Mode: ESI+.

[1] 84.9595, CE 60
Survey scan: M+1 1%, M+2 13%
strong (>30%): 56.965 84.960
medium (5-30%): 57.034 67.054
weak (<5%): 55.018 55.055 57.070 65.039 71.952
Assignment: Likely inorganic or metal-containing ion. Estimated probability 0.80. Retention 270 s.

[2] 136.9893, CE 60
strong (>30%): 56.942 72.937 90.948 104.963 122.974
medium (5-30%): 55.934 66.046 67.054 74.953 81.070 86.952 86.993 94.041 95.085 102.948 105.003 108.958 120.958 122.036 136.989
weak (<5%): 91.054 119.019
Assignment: Likely inorganic or metal-containing ion. Estimated probability 0.80. The spectrum may be mixed. Retention 266 s.

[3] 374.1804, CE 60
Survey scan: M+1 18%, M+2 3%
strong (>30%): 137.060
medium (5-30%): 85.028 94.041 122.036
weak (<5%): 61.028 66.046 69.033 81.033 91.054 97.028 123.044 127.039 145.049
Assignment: [M+NH4]+ of C17H24O8; a weak lead is Zingerone I(2)-glucopyranoside, COc1cc(CCC(C)=O)ccc1OC1OC(CO)C(O)C(O)C1O or something close to it. Class: Organooxygen compounds. Estimated probability 0.67. Retention 268 s.
Fragment ions: 85.028 C4H5O2+ | 122.036 C7H6O2+• | 137.060 C8H9O2+
Structure candidates for C17H24O8 [M+NH4]+, most likely first: 0.67 Zingerone I(2)-glucopyranoside, COc1cc(CCC(C)=O)ccc1OC1OC(CO)C(O)C(O)C1O | 0.33 none of these

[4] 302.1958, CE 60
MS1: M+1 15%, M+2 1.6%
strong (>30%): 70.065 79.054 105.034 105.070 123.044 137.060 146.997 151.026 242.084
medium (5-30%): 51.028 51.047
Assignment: Ion formula probably C15H28NO5+. A better scan would help confirm this. Estimated probability 0.87. Retention 278 s.
Fragment ions: 70.065 C4H8N+ | 79.054 C6H7+ | 105.034 C7H5O+ | 105.070 C8H9+ | 123.044 C7H7O2+ | 137.060 C8H9O2+

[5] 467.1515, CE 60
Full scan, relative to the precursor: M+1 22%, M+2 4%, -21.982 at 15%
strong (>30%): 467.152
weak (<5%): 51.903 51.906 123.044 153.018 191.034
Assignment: The ion is C20H28NaO11+. A better scan would help confirm this. Retention 280 s.

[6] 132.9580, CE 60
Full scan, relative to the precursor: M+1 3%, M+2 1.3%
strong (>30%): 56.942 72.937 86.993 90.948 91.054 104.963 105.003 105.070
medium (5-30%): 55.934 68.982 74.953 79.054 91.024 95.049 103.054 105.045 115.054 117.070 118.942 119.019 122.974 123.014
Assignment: Likely inorganic or metal-containing ion. A better scan would help confirm this. Estimated probability 0.78. Retention 278 s.

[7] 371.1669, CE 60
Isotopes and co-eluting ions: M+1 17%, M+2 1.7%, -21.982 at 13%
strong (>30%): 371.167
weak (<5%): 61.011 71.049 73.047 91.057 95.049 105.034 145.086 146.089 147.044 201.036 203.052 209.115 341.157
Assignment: C16H28NaO8+; most likely C16H28O8 as [M+Na]+. No structure assigned. Estimated probability 0.73. Retention 270 s.
Fragment ions: 71.049 C4H7O+ | 95.049 C6H7O+ | 105.034 C7H5O+ | 145.086 C7H13O3+ | 147.044 C9H7O2+ | 201.036 C6H10NaO6+ | 203.052 C6H12NaO6+ | 209.115 C10H18NaO3+ | 341.157 C15H26NaO7+ (CH2O lost) | 371.167 C16H28NaO8+ (precursor)

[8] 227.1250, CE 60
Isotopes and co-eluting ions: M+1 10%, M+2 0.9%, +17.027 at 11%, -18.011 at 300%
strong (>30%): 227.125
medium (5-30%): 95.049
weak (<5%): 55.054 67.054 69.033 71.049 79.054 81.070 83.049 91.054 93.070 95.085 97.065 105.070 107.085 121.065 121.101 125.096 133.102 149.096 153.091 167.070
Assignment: C10H20NaO4+; most likely C10H20O4 as [M+Na]+. No structure assigned. Estimated probability 0.76. Retention 278 s.
Fragment ions: 55.054 C4H7+ | 67.054 C5H7+ | 69.033 C4H5O+ | 71.049 C4H7O+ | 79.054 C6H7+ | 81.070 C6H9+ | 83.049 C5H7O+ | 91.054 C7H7+ | 93.070 C7H9+ | 95.049 C6H7O+ | 95.085 C7H11+ | 97.065 C6H9O+ | 105.070 C8H9+ | 107.085 C8H11+ | 121.065 C8H9O+ | 121.101 C9H13+ | 125.096 C8H13O+ | 133.102 C10H13+ (H7NaO4 lost) | 149.096 C10H13O+ (H7NaO3 lost) | 153.091 C9H13O2+ (CH7NaO2 lost) | 227.125 C10H20NaO4+ (precursor)

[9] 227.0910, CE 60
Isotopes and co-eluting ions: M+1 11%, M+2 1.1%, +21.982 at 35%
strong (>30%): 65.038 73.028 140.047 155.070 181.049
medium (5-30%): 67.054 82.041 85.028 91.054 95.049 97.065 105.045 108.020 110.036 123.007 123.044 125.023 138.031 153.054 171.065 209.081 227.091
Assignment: Tentatively COc1cc(C(=O)CCO)cc(OC)c1O (C11H14O5, [M+H]+). Estimated probability 0.58. Retention 264 s.
Fragment ions: 65.038 C5H5+ | 67.054 C5H7+ | 73.028 C3H5O2+ | 85.028 C4H5O2+ | 91.054 C7H7+ | 95.049 C6H7O+ | 97.065 C6H9O+ | 108.020 C6H4O2+• | 110.036 C6H6O2+• | 123.044 C7H7O2+ | 125.023 C6H5O3+ | 140.047 C7H8O3+• | 153.054 C8H9O3+ (C3H6O2 lost) | 155.070 C8H11O3+ (C3H4O2 lost) | 171.065 C8H11O4+ (C3H4O lost) | 181.049 C9H9O4+ (C2H6O lost) | 209.081 C11H13O4+ (H2O lost) | 227.091 C11H15O5+ (precursor)
Structure candidates for C11H14O5 [M+H]+, most likely first: 0.58 COc1cc(C(=O)CCO)cc(OC)c1O | 0.42 none of these

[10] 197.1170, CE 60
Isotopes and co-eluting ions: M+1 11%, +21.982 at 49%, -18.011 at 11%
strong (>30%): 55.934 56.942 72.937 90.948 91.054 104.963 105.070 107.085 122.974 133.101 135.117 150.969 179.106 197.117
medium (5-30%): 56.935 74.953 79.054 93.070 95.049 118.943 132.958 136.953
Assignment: The ion is C11H17O3+. Some main peaks are unassigned, so the spectrum may be mixed. Retention 273 s.

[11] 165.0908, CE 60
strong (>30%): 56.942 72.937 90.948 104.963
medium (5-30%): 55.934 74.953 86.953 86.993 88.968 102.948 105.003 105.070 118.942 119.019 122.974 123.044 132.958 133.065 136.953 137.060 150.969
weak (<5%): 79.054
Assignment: Ion formula probably C10H13O2+. Some main peaks are unassigned, so the spectrum may be mixed. The spectrum may be mixed. Retention 278 s.

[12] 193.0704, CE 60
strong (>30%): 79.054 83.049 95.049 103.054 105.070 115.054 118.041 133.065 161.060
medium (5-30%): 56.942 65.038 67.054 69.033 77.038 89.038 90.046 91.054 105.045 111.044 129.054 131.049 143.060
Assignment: The ion is C7H13O6+. Some main peaks are unassigned, so the spectrum may be mixed. The spectrum may be mixed. Retention 271 s.

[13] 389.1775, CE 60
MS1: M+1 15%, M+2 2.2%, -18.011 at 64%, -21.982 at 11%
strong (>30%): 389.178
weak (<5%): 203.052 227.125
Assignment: The ion is C16H30NaO9+. A better scan would help confirm this. Estimated probability 0.94. Retention 273 s.
Fragment ions: 203.052 C6H12NaO6+ | 227.125 C10H20NaO4+ | 389.178 C16H30NaO9+ (precursor)
Structure candidates for C16H30O9 [M+Na]+, most likely first: 0.10 C=C(CCC(O)C(C)(C)OC1OC(CO)C(O)C(O)C1O)C(O)CO | 0.06 CC(C)C(=O)CC(COC1OC(CO)C(O)C(O)C1O)C(O)C(C)O | 0.04 3-O-mannosyl-3,5-dihydrodecanoic acid, CCCCCC(O)CC(CC(=O)O)OC1OC(CO)C(O)C(O)C1O | 0.80 none of these

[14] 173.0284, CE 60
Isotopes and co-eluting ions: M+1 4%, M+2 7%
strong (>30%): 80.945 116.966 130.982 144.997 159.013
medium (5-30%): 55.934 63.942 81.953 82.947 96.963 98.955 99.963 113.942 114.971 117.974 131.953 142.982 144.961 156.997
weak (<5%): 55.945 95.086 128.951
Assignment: Likely inorganic or metal-containing ion. Estimated probability 0.80. Retention 265 s.

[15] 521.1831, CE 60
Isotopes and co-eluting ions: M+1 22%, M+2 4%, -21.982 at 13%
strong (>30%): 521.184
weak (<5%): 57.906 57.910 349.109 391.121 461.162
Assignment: C20H34NaO14+; most likely C20H34O14 as [M+Na]+. No structure assigned. Retention 265 s.

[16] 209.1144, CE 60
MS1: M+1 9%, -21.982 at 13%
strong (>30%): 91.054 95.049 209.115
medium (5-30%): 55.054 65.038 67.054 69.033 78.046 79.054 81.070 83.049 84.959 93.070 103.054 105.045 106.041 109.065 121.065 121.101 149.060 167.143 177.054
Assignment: The ion is C10H18NaO3+. A better scan would help confirm this. Estimated probability 0.90. Retention 267 s.
Fragment ions: 55.054 C4H7+ | 65.038 C5H5+ | 67.054 C5H7+ | 69.033 C4H5O+ | 78.046 C6H6+• | 79.054 C6H7+ | 81.070 C6H9+ | 83.049 C5H7O+ | 91.054 C7H7+ | 93.070 C7H9+ | 95.049 C6H7O+ | 103.054 C8H7+ | 109.065 C7H9O+ | 121.065 C8H9O+ (C2H9NaO2 lost) | 121.101 C9H13+ (CH5NaO3 lost) | 209.115 C10H18NaO3+ (precursor)
Structure candidates for C10H18O3 [M+Na]+, most likely first: 0.12 Epomediol, CC1(C)OC2(C)C(O)CC1CC2O | 0.88 none of these

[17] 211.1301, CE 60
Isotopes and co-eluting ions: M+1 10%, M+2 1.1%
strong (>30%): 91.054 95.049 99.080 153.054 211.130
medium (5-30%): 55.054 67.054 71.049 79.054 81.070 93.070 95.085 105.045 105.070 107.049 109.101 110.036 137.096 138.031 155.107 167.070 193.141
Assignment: By mass alone: 155.107 C9H15O2+, 137.096 C9H13O+, 99.080 C6H11O+, 71.049 C4H7O+, 55.054 C4H7+. Retention 275 s.

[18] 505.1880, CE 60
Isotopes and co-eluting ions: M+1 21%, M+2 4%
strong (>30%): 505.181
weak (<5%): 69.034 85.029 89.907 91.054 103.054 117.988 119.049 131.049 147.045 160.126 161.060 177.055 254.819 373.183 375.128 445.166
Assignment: Mass differences fit C2H4O2 to 445.166. By mass alone: 103.054 C8H7+, 91.054 C7H7+, 85.029 C4H5O2+, 69.034 C4H5O+. Retention 280 s.

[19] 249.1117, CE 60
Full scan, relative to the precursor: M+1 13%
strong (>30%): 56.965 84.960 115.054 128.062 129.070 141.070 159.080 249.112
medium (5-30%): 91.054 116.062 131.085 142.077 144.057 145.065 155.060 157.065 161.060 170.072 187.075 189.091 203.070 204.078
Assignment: The ion is C14H17O4+. Estimated probability 1.00. Retention 272 s.
Fragment ions: 91.054 C7H7+ | 115.054 C9H7+ | 116.062 C9H8+• | 128.062 C10H8+• | 129.070 C10H9+ | 131.085 C10H11+ | 141.070 C11H9+ | 142.077 C11H10+• | 144.057 C10H8O+• | 145.065 C10H9O+ | 157.065 C11H9O+ (C3H8O3 lost) | 159.080 C11H11O+ (C3H6O3 lost) | 161.060 C10H9O2+ (C4H8O2 lost) | 170.072 C12H10O+• | 187.075 C12H11O2+ (C2H6O2 lost) | 189.091 C12H13O2+ (C2H4O2 lost) | 203.070 C12H11O3+ (C2H6O lost) | 204.078 C12H12O3+• | 249.112 C14H17O4+ (precursor)

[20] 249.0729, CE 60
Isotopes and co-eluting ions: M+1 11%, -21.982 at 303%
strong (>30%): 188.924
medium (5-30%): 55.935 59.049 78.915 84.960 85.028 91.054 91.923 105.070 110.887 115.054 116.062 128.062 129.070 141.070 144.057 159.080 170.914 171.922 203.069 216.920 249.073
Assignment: The ion is C11H14NaO5+. This ion alone may not settle the call. Retention 265 s.

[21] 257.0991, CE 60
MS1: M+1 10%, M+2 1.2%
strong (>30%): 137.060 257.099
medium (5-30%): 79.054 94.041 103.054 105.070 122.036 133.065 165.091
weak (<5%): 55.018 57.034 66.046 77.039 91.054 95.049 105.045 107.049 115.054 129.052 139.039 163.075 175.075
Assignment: Formula candidates: C10H18NaO6+ (score 0.27, explains 94%). By mass alone: 105.070 C8H9+, 103.054 C8H7+, 95.049 C6H7O+, 91.054 C7H7+, 79.054 C6H7+. Retention 265 s.

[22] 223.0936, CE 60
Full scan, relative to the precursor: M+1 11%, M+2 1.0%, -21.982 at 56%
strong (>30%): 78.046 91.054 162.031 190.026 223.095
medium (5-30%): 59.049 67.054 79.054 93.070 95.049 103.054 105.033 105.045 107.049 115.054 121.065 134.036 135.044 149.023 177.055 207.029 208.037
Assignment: C10H16NaO4+; most likely C10H16O4 as [M+Na]+. No structure assigned. Estimated probability 0.81. Retention 265 s.
Fragment ions: 59.049 C3H7O+ | 67.054 C5H7+ | 78.046 C6H6+• | 79.054 C6H7+ | 91.054 C7H7+ | 93.070 C7H9+ | 95.049 C6H7O+ | 103.054 C8H7+ | 105.033 C7H5O+ | 107.049 C7H7O+ | 115.054 C9H7+ | 121.065 C8H9O+ | 135.044 C8H7O2+ (C2H9NaO2 lost) | 223.095 C10H16NaO4+ (precursor)

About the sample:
MS platform: Thermo Q Exactive Orbitrap
Method: positive mode
Run type: pooled QC
This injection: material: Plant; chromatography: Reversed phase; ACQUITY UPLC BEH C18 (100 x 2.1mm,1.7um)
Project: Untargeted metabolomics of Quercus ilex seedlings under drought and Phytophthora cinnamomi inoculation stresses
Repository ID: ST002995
